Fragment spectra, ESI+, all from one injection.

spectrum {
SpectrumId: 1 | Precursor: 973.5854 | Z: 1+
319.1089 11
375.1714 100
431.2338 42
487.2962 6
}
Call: Ion formula probably C58H87O8P2+. RT 2.7 min.
Peak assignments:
  319.1089 C17H20O4P+
Chance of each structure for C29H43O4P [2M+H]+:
  30% CC(C)(C)c1cc2c(c(C(C)(C)C)c1)OP(=O)(O)Oc1c(cc(C(C)(C)C)cc1C(C)(C)C)C2
  70% none of these

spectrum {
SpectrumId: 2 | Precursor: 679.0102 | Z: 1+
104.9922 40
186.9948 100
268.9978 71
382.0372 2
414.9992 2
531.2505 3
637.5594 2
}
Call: Probably not a sample metabolite as such: salt cluster ion, C16H24O16Na9+. RT 3.2 min.

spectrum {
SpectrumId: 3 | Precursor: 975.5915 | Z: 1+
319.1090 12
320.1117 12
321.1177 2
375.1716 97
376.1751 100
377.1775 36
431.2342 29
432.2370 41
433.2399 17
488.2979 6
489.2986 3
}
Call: Ion formula probably C58H87O8P2+. What was isolated is the M+2 isotope of that ion. RT 2.7 min.

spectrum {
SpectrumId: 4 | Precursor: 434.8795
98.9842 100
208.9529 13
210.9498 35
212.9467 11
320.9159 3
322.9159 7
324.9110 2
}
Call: Likely inorganic or metal-containing ion. RT 2.5 min.

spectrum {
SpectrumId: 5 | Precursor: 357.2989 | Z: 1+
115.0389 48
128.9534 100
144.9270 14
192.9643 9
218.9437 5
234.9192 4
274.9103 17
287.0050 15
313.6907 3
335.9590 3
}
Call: Likely formula C21H40O4 ([M+H]+, ion C21H41O4+). Some main peaks are unassigned, so the spectrum may be mixed. RT 3.3 min.

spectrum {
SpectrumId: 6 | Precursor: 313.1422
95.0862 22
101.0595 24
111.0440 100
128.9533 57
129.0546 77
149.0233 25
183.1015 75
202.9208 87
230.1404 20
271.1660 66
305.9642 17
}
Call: Ion formula probably C19H21O4+. A better scan would help confirm this. RT 2.3 min.
Peak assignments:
  183.1015 C10H15O3+ loss of C9H6O
  149.0233 C8H5O3+ loss of C11H16O
  129.0546 C6H9O3+ loss of C13H12O
  111.0440 C6H7O2+
  101.0595 C5H9O2+
  95.0862 C7H11+

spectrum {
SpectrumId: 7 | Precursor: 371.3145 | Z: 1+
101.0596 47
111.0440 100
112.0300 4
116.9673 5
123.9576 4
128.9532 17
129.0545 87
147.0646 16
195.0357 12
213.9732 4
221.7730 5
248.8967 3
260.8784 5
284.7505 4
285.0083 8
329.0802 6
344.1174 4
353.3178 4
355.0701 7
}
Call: [M+H]+ of C22H42O4; a weak lead is Di(2-ethylhexyl) adipate, CCCCC(CC)COC(=O)CCCCC(=O)OCC(CC)CCCC or something close to it. Class: Fatty Acyls. RT 2.3 min.
Peak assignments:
  147.0646 C6H11O4+
  129.0545 C6H9O3+
  111.0440 C6H7O2+
  101.0596 C5H9O2+
Chance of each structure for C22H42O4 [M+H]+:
  36% Di(2-ethylhexyl) adipate, CCCCC(CC)COC(=O)CCCCC(=O)OCC(CC)CCCC
  5% Dioctyl adipate, CCCCCCCCOC(=O)CCCCC(=O)OCCCCCCCC
  59% none of these

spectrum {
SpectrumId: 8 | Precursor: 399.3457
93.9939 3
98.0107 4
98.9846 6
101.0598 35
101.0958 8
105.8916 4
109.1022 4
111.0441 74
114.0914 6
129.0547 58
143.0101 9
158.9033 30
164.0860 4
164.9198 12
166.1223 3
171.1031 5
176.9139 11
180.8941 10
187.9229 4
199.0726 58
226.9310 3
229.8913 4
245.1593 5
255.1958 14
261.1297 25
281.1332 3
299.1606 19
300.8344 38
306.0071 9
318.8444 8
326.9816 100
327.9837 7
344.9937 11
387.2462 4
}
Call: Likely formula C24H46O4 ([M+H]+, ion C24H47O4+). Some main peaks are unassigned, so the spectrum may be mixed. RT 2.6 min.

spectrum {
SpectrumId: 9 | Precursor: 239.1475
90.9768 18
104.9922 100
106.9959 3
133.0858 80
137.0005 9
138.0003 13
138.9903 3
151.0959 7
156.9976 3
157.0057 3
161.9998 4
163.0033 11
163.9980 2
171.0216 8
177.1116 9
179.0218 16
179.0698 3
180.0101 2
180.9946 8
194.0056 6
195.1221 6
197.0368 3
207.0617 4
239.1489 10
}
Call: The ion is C10H23O6+. A better scan would help confirm this. Some main peaks are unassigned, so the spectrum may be mixed. RT 3.2 min.

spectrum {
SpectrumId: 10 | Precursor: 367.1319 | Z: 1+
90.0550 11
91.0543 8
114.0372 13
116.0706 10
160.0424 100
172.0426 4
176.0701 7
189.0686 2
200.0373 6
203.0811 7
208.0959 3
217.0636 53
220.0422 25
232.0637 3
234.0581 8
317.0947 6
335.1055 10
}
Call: Likely COC(=O)C(NC(=O)Cc1ccccc1)C1NC(C(=O)O)C(C)(C)S1 (C17H22N2O5S, [M+H]+). Class: Carboxylic acids and derivatives. RT 2.7 min.
Peak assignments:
  335.1055 C16H19N2O4S+ loss of CH4O
  317.0947 C16H17N2O3S+ loss of CH6O2
  234.0581 C12H12NO2S+ loss of C5H11NO3
  220.0422 C11H10NO2S+ loss of C6H13NO3
  203.0811 C11H11N2O2+ loss of C6H12O3S
  200.0373 C8H10NO3S+ loss of C9H13NO2
  176.0701 C10H10NO2+ loss of C7H13NO3S
  172.0426 C7H10NO2S+ loss of C10H13NO3
  160.0424 C6H10NO2S+ (*C1NC(C(=O)O)C(C)(C)S1)
  116.0706 C5H10NO2+
  114.0372 C5H8NS+
  91.0543 C7H7+ benzyl/tropylium
  90.0550 C3H8NO2+
Chance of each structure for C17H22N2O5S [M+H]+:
  72% COC(=O)C(NC(=O)Cc1ccccc1)C1NC(C(=O)O)C(C)(C)S1
  28% none of these

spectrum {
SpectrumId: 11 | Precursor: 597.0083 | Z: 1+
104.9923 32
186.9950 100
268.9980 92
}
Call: Probably not a sample metabolite as such: salt cluster ion, C14H21O14Na8+. RT 3.2 min.

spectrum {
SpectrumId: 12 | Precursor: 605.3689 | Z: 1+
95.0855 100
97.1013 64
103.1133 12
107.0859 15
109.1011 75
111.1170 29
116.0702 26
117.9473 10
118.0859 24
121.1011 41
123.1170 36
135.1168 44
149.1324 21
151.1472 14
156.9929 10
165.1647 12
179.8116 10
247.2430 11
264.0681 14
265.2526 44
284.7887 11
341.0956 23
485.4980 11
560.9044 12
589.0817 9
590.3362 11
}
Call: By mass alone: 165.1647 C12H21+, 149.1324 C11H17+, 135.1168 C10H15+, 123.1170 C9H15+, 121.1011 C9H13+, 118.0859 C5H12NO2+, 116.0702 C5H10NO2+, 111.1170 C8H15+, 109.1011 C8H13+, 107.0859 C8H11+, 97.1013 C7H13+, 95.0855 C7H11+. RT 2.9 min.

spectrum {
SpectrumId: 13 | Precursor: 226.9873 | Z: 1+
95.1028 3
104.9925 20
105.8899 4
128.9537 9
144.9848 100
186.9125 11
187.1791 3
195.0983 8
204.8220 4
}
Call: Probably not a sample metabolite as such: salt cluster ion, C4H7O5Na4+. RT 3.3 min.

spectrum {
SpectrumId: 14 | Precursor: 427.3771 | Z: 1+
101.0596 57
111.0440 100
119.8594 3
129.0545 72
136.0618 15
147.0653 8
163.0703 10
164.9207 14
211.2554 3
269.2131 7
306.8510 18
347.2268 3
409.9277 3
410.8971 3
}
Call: Likely formula C26H50O4 ([M+H]+, ion C26H51O4+). Class: Fatty Acyls. RT 2.5 min.
Peak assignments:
  147.0653 C6H11O4+
  129.0545 C6H9O3+
  111.0440 C6H7O2+
  101.0596 C5H9O2+
Chance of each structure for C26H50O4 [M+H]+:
  21% bis(8-methylnonyl) hexanedioate, CC(C)CCCCCCCOC(=O)CCCCC(=O)OCCCCCCCC(C)C
  8% didecyl hexanedioate, CCCCCCCCCCOC(=O)CCCCC(=O)OCCCCCCCCCC
  3% bis(5-methyl-2-propan-2-ylhexyl) hexanedioate, CC(C)CCC(COC(=O)CCCCC(=O)OCC(CCC(C)C)C(C)C)C(C)C
  68% none of these

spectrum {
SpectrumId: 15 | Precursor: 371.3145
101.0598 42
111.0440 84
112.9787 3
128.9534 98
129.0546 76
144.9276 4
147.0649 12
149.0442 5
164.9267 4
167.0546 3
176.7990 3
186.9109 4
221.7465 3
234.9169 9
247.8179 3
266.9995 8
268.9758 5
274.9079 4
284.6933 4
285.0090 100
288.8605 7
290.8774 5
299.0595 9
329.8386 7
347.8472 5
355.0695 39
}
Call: The ion is C22H43O4+. A better scan would help confirm this. Some main peaks are unassigned, so the spectrum may be mixed. RT 3.4 min.

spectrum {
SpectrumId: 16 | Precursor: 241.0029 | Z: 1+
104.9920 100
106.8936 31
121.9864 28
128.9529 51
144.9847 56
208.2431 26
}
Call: Likely inorganic or metal-containing ion. RT 3.3 min.

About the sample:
Organism: Homo sapiens
MS platform: LTQ Orbitrap Velos
Preparation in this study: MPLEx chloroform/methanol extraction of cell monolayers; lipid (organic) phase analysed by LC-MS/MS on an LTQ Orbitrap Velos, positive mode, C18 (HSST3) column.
This injection: extract: MPLEx chloroform/methanol, organic phase (lipids); strain: Calu-3; method: lipidomics LC-MS/MS, positive mode, C18 column, LTQ Orbitrap Velos; time: 48 h; treatment: pandemic H1N1 influenza virus (Cal04); material: cultured lung cells, lipid extract
Dataset: Human Calu-3 cell lipidome response to H1N1
Tags: omics, lipidomics, H7N9
MassIVE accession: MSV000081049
